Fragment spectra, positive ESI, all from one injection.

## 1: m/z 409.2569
409.2564: 100 = C21H38NaO6+ precursor, 279.2321: 24 = C18H31O2+, 95.0856: 10 = C7H11+, 81.0701: 8 = C6H9+, 109.1013: 8 = C8H13+, 67.0547: 7 = C5H7+, 121.1013: 7, 311.2584: 6 = C19H35O3+, 107.0856: 6 = C8H11+, 93.0700: 5 = C7H9+
83.0858: 5 = C6H11+, 69.0703: 5 = C5H9+, 277.2166: 5 = C18H29O2+, 153.1276: 4 = C10H17O+, 119.0857: 4 = C9H11+, 135.1171: 4 = C10H15+, 133.1014: 4 = C10H13+, 261.2217: 4 = C18H29O+, 123.1168: 3 = C9H15+, 159.1168: 3 = C12H15+
125.0964: 3 = C8H13O+, 165.0913: 3 = C10H13O2+, 55.0548: 3 = C4H7+, 149.1328: 3 = C11H17+, 97.1012: 3 = C7H13+, 105.0699: 3 = C8H9+, 147.1170: 3 = C11H15+, 161.1328: 3 = C12H17+, 173.1328: 3 = C13H17+, 280.2354: 3
145.1013: 2 = C11H13+, 79.0545: 2 = C6H7+, 91.0543: 2 = C7H7+, 355.2638: 2, 113.0961: 2 = C7H13O+, 359.1884: 2
What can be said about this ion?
Ion C21H38NaO6+, likely [M+Na]+ of C21H38O6; structure open. Another ion of the same compound would help confirm this. Estimated probability 0.88. tR 4.4 min.

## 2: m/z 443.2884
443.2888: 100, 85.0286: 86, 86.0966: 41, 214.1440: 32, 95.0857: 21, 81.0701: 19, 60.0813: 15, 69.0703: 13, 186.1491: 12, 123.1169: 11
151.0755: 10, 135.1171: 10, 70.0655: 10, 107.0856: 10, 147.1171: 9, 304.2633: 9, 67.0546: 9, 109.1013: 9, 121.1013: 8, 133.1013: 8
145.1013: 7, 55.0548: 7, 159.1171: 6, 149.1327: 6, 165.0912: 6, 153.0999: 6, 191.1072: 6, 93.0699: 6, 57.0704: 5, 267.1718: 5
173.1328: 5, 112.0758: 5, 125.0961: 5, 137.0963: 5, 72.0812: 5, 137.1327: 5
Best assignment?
Fragments with one fitting formula: 173.1328 C13H17+, 159.1171 C12H15+, 151.0755 C9H11O2+, 149.1327 C11H17+, 147.1171 C11H15+, 145.1013 C11H13+, 137.1327 C10H17+, 137.0963 C9H13O+, 135.1171 C10H15+, 133.1013 C10H13+, 125.0961 C8H13O+, 123.1169 C9H15+, 112.0758 C6H10NO+, 109.1013 C8H13+, 107.0856 C8H11+, 95.0857 C7H11+, 93.0699 C7H9+, 86.0966 C5H12N+, 85.0286 C4H5O2+, 81.0701 C6H9+, 72.0812 C4H10N+, 70.0655 C4H8N+, 69.0703 C5H9+, 67.0546 C5H7+, 60.0813 C3H10N+, 57.0704 C4H9+, 55.0548 C4H7+. Commonly read as 86.0966 (leucine or isoleucine immonium), 85.0286 (the acylcarnitine marker), though other structures fit. Formula candidates: C19H44N2O7P+, score 0.33. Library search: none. tR 4.4 min.

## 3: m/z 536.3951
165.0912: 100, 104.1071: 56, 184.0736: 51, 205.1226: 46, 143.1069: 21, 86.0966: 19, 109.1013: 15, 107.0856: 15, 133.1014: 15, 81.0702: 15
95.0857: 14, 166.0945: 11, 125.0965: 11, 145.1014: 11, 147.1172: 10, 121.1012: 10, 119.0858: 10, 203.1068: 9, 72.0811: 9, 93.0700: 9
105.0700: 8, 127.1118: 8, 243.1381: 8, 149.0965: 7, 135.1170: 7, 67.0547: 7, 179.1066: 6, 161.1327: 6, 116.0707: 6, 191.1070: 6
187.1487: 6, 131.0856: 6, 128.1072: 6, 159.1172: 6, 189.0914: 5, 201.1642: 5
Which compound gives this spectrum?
Fragments with one fitting formula: 161.1327 C12H17+, 159.1172 C12H15+, 149.0965 C10H13O+, 147.1172 C11H15+, 145.1014 C11H13+, 143.1069 C8H15O2+, 135.1170 C10H15+, 133.1014 C10H13+, 131.0856 C10H11+, 128.1072 C7H14NO+, 127.1118 C8H15O+, 125.0965 C8H13O+, 119.0858 C9H11+, 116.0707 C5H10NO2+, 109.1013 C8H13+, 107.0856 C8H11+, 105.0700 C8H9+, 104.1071 C5H14NO+, 95.0857 C7H11+, 93.0700 C7H9+, 86.0966 C5H12N+, 81.0702 C6H9+, 72.0811 C4H10N+, 67.0547 C5H7+. Commonly read as 104.1071 (choline), though other structures fit. No formula scored well. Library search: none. tR 4.4 min.

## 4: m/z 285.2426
95.0856: 100 = C7H11+, 69.0703: 98 = C5H9+, 81.0701: 90 = C6H9+, 97.1013: 85 = C7H13+, 83.0857: 75 = C6H11+, 135.1170: 70 = C10H15+, 121.1013: 69, 217.1953: 60 = C16H25+, 109.1013: 53 = C8H13+, 55.0548: 48 = C4H7+
67.0547: 40 = C5H7+, 133.1013: 38 = C10H13+, 235.2059: 37 = C16H27O+, 147.1171: 36 = C11H15+, 93.0700: 33 = C7H9+, 107.0856: 30 = C8H11+, 111.1170: 28 = C8H15+, 161.1327: 28, 119.0857: 27 = C9H11+, 123.1169: 26 = C9H15+
57.0704: 20 = C4H9+, 97.0649: 18 = C6H9O+, 139.1119: 18 = C9H15O+, 105.0700: 17 = C8H9+, 153.1276: 16 = C10H17O+, 149.1327: 16 = C11H17+, 137.1327: 16 = C10H17+, 175.1483: 15, 79.0545: 15 = C6H7+, 111.0806: 13 = C7H11O+
137.0963: 12 = C9H13O+, 99.0805: 12 = C6H11O+, 151.1120: 11 = C10H15O+, 91.0544: 11 = C7H7+, 125.0962: 11 = C8H13O+, 218.1988: 11
Annotation?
The ion is C17H33O3+. Class: Fatty Acyls. Estimated probability 1.00. tR 4.4 min.

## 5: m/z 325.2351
325.2352: 100 = C17H34NaO4+ precursor, 98.9843: 63, 95.0856: 20 = C7H11+, 81.0701: 17 = C6H9+, 109.1013: 15 = C8H13+, 121.1013: 13, 83.0857: 13 = C6H11+, 111.0806: 13 = C7H11O+, 174.9924: 11, 123.1169: 9 = C9H15+
69.0703: 9 = C5H9+, 135.1169: 9 = C10H15+, 107.0856: 8 = C8H11+, 97.1013: 5 = C7H13+, 93.0700: 4 = C7H9+, 137.1327: 4 = C10H17+, 181.1225: 4, 149.1326: 4 = C11H17+, 57.0704: 4 = C4H9+, 307.2632: 4
67.0546: 4 = C5H7+, 55.0548: 4 = C4H7+, 125.0962: 4 = C8H13O+, 163.1119: 3 = C11H15O+, 151.1118: 3 = C10H15O+, 147.1169: 3 = C11H15+, 119.0857: 3 = C9H11+, 85.0650: 3 = C5H9O+, 133.1014: 3 = C10H13+, 145.1015: 3 = C11H13+
169.1225: 3 = C10H17O2+, 251.0005: 3, 97.0650: 2, 105.0701: 2, 111.1168: 2, 215.1800: 2
Best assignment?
Ion formula probably C17H34NaO4+. This scan alone may not settle the call. Estimated probability 0.74. tR 4.4 min.

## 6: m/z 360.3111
163.0756: 100, 105.0336: 41 = C7H5O+, 81.0701: 20 = C6H9+, 95.0857: 19 = C7H11+, 109.1014: 13 = C8H13+, 135.1170: 13 = C10H15+, 279.2322: 12 = C18H31O2+, 67.0547: 12 = C5H7+, 164.0792: 12, 277.2168: 11
121.1013: 11, 93.0700: 10 = C7H9+, 295.2273: 10, 69.0703: 9 = C5H9+, 107.0857: 8 = C8H11+, 133.1015: 8 = C10H13+, 83.0857: 7 = C6H11+, 147.1171: 6 = C11H15+, 123.1170: 6 = C9H15+, 97.0648: 6 = C6H9O+
149.1325: 6 = C11H17+, 297.2424: 6 = C18H33O3+, 125.0963: 5 = C8H13O+, 79.0545: 5 = C6H7+, 97.1015: 5 = C7H13+, 159.1170: 5 = C12H15+, 275.2007: 5, 131.0857: 5 = C10H11+, 155.1067: 4 = C9H15O2+, 119.0857: 4 = C9H11+
145.1014: 4 = C11H13+, 161.1328: 4 = C12H17+, 261.2213: 4 = C18H29O+, 71.0495: 4 = C4H7O+, 139.1120: 4 = C9H15O+, 343.2641: 4
Identity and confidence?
Ion formula probably C20H42NO4+. Estimated probability 0.59. tR 4.5 min.

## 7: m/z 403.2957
229.1438: 100, 109.1013: 66 = C8H13+, 67.0547: 53 = C5H7+, 114.0915: 49 = C6H12NO+, 81.0702: 49 = C6H9+, 403.2959: 44 = C24H39N2O3+ precursor, 269.1750: 29, 95.0856: 28 = C7H11+, 131.1181: 27 = C6H15N2O+, 155.1068: 25 = C9H15O2+
147.0806: 23 = C10H11O+, 93.0700: 23 = C7H9+, 173.1175: 22 = C9H17O3+, 175.0755: 21 = C11H11O2+, 119.0858: 20 = C9H11+, 107.0857: 20 = C8H11+, 149.1327: 19 = C11H17+, 351.2531: 18, 273.1852: 18 = C18H25O2+, 277.2164: 18 = C18H29O2+
72.0811: 16 = C4H10N+, 159.1171: 15 = C12H15+, 121.1013: 15, 69.0703: 15 = C5H9+, 344.2591: 15 = C22H34NO2+, 133.1014: 14 = C10H13+, 91.0543: 13 = C7H7+, 135.1171: 13 = C10H15+, 83.0858: 13 = C6H11+, 105.0700: 12 = C8H9+
163.0756: 12 = C10H11O2+, 123.1170: 12 = C9H15+, 161.1327: 12 = C12H17+, 79.0545: 11 = C6H7+, 151.0756: 10 = C9H11O2+, 71.0859: 10 = C5H11+
What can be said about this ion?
Ion formula probably C24H39N2O3+. Another ion of the same compound would help confirm this. Estimated probability 0.76. tR 4.5 min.

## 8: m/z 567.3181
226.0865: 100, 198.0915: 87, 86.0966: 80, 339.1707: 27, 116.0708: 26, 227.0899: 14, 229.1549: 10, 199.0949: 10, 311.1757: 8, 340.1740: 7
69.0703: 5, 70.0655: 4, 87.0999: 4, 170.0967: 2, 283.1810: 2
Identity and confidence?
Fragments with one fitting formula: 116.0708 C5H10NO2+, 86.0966 C5H12N+. Commonly read as 86.0966 (leucine or isoleucine immonium), though other structures fit. Formula candidates: C31H43N4O6+, score 0.22. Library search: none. tR 4.5 min.

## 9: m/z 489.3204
165.0913: 100 = C10H13O2+, 205.1226: 30 = C13H17O2+, 109.1013: 17 = C8H13+, 133.1013: 15 = C10H13+, 95.0856: 13 = C7H11+, 81.0702: 12 = C6H9+, 107.0857: 12 = C8H11+, 93.0700: 11 = C7H9+, 203.1069: 11 = C13H15O2+, 147.1170: 11 = C11H15+
119.0857: 9 = C9H11+, 121.1014: 9, 145.1016: 9 = C11H13+, 489.3194: 8 = C29H45O6+ precursor, 231.1380: 8 = C15H19O2+, 127.1120: 8 = C8H15O+, 149.0964: 7 = C10H13O+, 135.1168: 7 = C10H15+, 143.1071: 7 = C8H15O2+, 159.1172: 7 = C12H15+
125.0963: 7 = C8H13O+, 69.0703: 7 = C5H9+, 173.1328: 6 = C13H17+, 67.0546: 6 = C5H7+, 105.0700: 6 = C8H9+, 191.1069: 6 = C12H15O2+, 137.0964: 6 = C9H13O+, 151.0757: 5 = C9H11O2+, 166.0947: 5, 149.1326: 5 = C11H17+
243.1385: 5 = C16H19O2+, 123.1170: 5 = C9H15+, 97.1013: 5 = C7H13+, 187.1485: 5 = C14H19+, 189.0912: 5 = C12H13O2+, 177.0913: 4 = C11H13O2+
Which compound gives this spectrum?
Ion formula probably C29H45O6+. This scan alone may not settle the call. Estimated probability 0.81. tR 4.5 min.

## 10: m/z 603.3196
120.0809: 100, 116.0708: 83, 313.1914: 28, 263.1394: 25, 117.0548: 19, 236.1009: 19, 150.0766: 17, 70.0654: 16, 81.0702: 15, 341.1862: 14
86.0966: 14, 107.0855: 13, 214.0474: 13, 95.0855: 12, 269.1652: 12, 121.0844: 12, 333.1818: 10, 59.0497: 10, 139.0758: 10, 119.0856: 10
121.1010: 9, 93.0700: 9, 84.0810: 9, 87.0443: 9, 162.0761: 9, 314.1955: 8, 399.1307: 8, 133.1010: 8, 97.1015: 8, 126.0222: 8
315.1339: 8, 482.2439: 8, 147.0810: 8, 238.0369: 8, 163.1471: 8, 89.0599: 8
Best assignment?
Fragments with one fitting formula: 162.0761 C6H12NO4+, 150.0766 C5H12NO4+, 139.0758 C8H11O2+, 133.1010 C10H13+, 120.0809 C8H10N+, 119.0856 C9H11+, 117.0548 C5H9O3+, 116.0708 C5H10NO2+, 107.0855 C8H11+, 97.1015 C7H13+, 95.0855 C7H11+, 93.0700 C7H9+, 89.0599 C4H9O2+, 87.0443 C4H7O2+, 86.0966 C5H12N+, 84.0810 C5H10N+, 81.0702 C6H9+, 70.0654 C4H8N+, 59.0497 C3H7O+. Commonly read as 120.0809 (phenylalanine immonium), 70.0654 (proline immonium), though other structures fit. No formula scored well. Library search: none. tR 4.5 min.

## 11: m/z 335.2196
335.2196: 100 = C18H32NaO4+ precursor, 319.2422: 6, 95.0856: 4 = C7H11+, 81.0701: 4 = C6H9+, 119.0858: 3 = C9H11+, 107.0856: 3 = C8H11+, 145.1013: 3 = C11H13+, 109.1012: 2 = C8H13+, 69.0702: 2 = C5H9+, 121.1013: 2
93.0699: 2 = C7H9+, 225.1641: 2 = C17H21+, 309.2580: 2, 131.0857: 2 = C10H11+, 255.1745: 2, 317.2108: 2, 105.0700: 2 = C8H9+, 67.0546: 2 = C5H7+, 133.1013: 2 = C10H13+, 199.1483: 1 = C15H19+
227.1431: 1, 97.0649: 1 = C6H9O+, 209.1327: 1, 135.1169: 1 = C10H15+, 55.0548: 1 = C4H7+, 223.1479: 1, 147.1169: 1 = C11H15+, 123.0806: 1 = C8H11O+, 123.1169: 1 = C9H15+, 161.1326: 1 = C12H17+
95.0492: 1 = C6H7O+, 149.1330: 1 = C11H17+, 171.1171: 1 = C13H15+, 157.1011: 1 = C12H13+, 177.0916: 1 = C11H13O2+, 143.0858: 1 = C11H11+
Best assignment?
Ion formula probably C18H32NaO4+. Estimated probability 0.76. tR 4.5 min.

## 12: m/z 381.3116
257.1903: 100, 363.3010: 43 = C22H39N2O2+, 72.0811: 37 = C4H10N+, 151.0756: 33 = C9H11O2+, 75.0266: 29, 328.2639: 25 = C22H34NO+, 258.1938: 21, 70.0655: 20 = C4H8N+, 345.2906: 20 = C22H37N2O+, 93.0700: 20 = C7H9+
85.0286: 18 = C4H5O2+, 346.2744: 17 = C22H36NO2+, 173.0963: 17 = C12H13O+, 230.1577: 17, 131.0857: 16 = C10H11+, 81.0702: 15 = C6H9+, 95.0857: 15 = C7H11+, 102.0915: 15 = C5H12NO+, 67.0547: 14 = C5H7+, 121.1013: 13
79.0545: 12 = C6H7+, 364.3047: 12, 107.0857: 11 = C8H11+, 191.1068: 11 = C12H15O2+, 69.0703: 10 = C5H9+, 274.2168: 10, 229.1952: 9, 104.1070: 9 = C5H14NO+, 109.1014: 9 = C8H13+, 187.1120: 8 = C13H15O+
231.1613: 8, 159.0807: 7 = C11H11O+, 91.0544: 7 = C7H7+, 247.2056: 7 = C17H27O+, 92.0529: 7, 329.2674: 7
Annotation?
Ion formula probably C22H41N2O3+. Estimated probability 0.50. tR 4.5 min.

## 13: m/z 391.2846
376.2599: 100, 309.2580: 93 = C23H33+, 145.1013: 51 = C11H13+, 355.2635: 48 = C24H35O2+, 310.2613: 23, 373.2741: 21 = C24H37O3+, 337.2528: 19 = C24H33O+, 149.1327: 17 = C11H17+, 356.2668: 15, 199.1482: 12 = C15H19+
215.1797: 11 = C16H23+, 201.1639: 9 = C15H21+, 213.1640: 9 = C16H21+, 107.0856: 9 = C8H11+, 109.1013: 9 = C8H13+, 147.1170: 8 = C11H15+, 159.1171: 8 = C12H15+, 81.0701: 8 = C6H9+, 95.0856: 8 = C7H11+, 319.2422: 8 = C24H31+
121.1013: 7, 133.1013: 6 = C10H13+, 161.1326: 6 = C12H17+, 245.1538: 6 = C16H21O2+, 119.0857: 6 = C9H11+, 374.2773: 6, 227.1797: 6 = C17H23+, 338.2561: 5, 146.1047: 5, 105.0700: 5 = C8H9+
93.0700: 5 = C7H9+, 163.1483: 5 = C12H19+, 302.1865: 4, 185.1326: 4 = C14H17+, 135.1170: 4 = C10H15+, 255.1749: 4
Best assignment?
The ion is C24H39O4+. Class: Steroids and steroid derivatives. Estimated probability 1.00. tR 4.5 min.

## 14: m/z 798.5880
391.2846: 100 = C24H39O4+, 373.2741: 78 = C24H37O3+, 309.2579: 65 = C23H33+, 355.2635: 53 = C24H35O2+, 392.2880: 23, 374.2775: 18, 145.1013: 17 = C11H13+, 337.2529: 16 = C24H33O+, 310.2614: 14, 356.2669: 11
215.1798: 7 = C16H23+, 149.1327: 7 = C11H17+, 319.2424: 5 = C24H31+, 201.1636: 4 = C15H21+, 199.1481: 4, 338.2561: 3, 327.2688: 3, 213.1639: 3, 147.1169: 3, 245.1538: 3
107.0855: 3, 121.1012: 3, 161.1328: 2, 259.1697: 2, 255.1741: 2, 81.0700: 2, 95.0855: 2, 163.1483: 2
Annotation?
Likely 12-Ketolithocholic acid, CC(CCC(=O)O)C1CCC2C3CCC4CC(O)CCC4(C)C3CC(=O)C12C or a close isomer (C24H38O4, [2M+NH4]+). Class: Steroids and steroid derivatives. Another ion of the same compound would help confirm this. Estimated probability 0.76. tR 4.5 min.

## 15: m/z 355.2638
309.2580: 100 = C23H33+, 145.1014: 65 = C11H13+, 355.2637: 63 = C24H35O2+ precursor, 338.2698: 39, 149.1327: 31 = C11H17+, 310.2613: 24, 81.0701: 23 = C6H9+, 147.0442: 20 = C9H7O2+, 95.0856: 19 = C7H11+, 109.1013: 19 = C8H13+
133.1012: 17 = C10H13+, 135.1169: 17 = C10H15+, 147.1169: 16 = C11H15+, 107.0857: 16 = C8H11+, 121.1012: 15, 320.2599: 15, 119.0856: 14 = C9H11+, 93.0699: 13 = C7H9+, 159.1170: 12 = C12H15+, 199.1485: 11 = C15H19+
62.0605: 10, 111.0805: 9 = C7H11O+, 213.1639: 9 = C16H21+, 105.0700: 9 = C8H9+, 337.2533: 9 = C24H33O+, 67.0546: 9 = C5H7+, 123.1169: 8 = C9H15+, 215.1798: 8 = C16H23+, 161.1327: 8 = C12H17+, 83.0857: 8 = C6H11+
146.1047: 8, 227.1434: 8 = C16H19O+, 69.0703: 8 = C5H9+, 185.1327: 7 = C14H17+, 125.0963: 6 = C8H13O+, 131.0856: 6 = C10H11+
Annotation?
[M+H-2H2O]+ of C24H38O4; best candidate, uncertain: 12-Ketolithocholic acid, CC(CCC(=O)O)C1CCC2C3CCC4CC(O)CCC4(C)C3CC(=O)C12C. Class: Steroids and steroid derivatives. Estimated probability 0.69. tR 4.6 min.
Structure candidates for C24H38O4 [M+H-2H2O]+, most likely first: 12-Ketolithocholic acid, CC(CCC(=O)O)C1CCC2C3CCC4CC(O)CCC4(C)C3CC(=O)C12C: 69% | something else: 31%

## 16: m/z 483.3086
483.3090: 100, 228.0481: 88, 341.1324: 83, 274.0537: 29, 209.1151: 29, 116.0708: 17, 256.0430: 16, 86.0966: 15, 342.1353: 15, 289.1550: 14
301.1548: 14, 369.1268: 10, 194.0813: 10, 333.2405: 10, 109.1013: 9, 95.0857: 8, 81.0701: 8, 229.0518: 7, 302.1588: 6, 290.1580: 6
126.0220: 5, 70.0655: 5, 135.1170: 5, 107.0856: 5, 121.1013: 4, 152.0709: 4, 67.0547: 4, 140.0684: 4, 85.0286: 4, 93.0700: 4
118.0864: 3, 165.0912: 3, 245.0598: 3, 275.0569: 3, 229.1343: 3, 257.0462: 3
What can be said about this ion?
Fragments with one fitting formula: 135.1170 C10H15+, 116.0708 C5H10NO2+, 109.1013 C8H13+, 107.0856 C8H11+, 95.0857 C7H11+, 86.0966 C5H12N+, 81.0701 C6H9+, 70.0655 C4H8N+. Commonly read as 86.0966 (leucine or isoleucine immonium), though other structures fit. No formula scored well. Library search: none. tR 4.6 min.

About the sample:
Organism: Mus musculus
Mass spectrometer: Q Exactive
Study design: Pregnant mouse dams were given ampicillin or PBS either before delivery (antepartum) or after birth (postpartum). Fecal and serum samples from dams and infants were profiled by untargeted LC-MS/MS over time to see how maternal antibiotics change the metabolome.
Material: feces
Method: C18 positive mode DDA Q Exactive
Study: Maternal Infant Mouse Antibiotics
Repository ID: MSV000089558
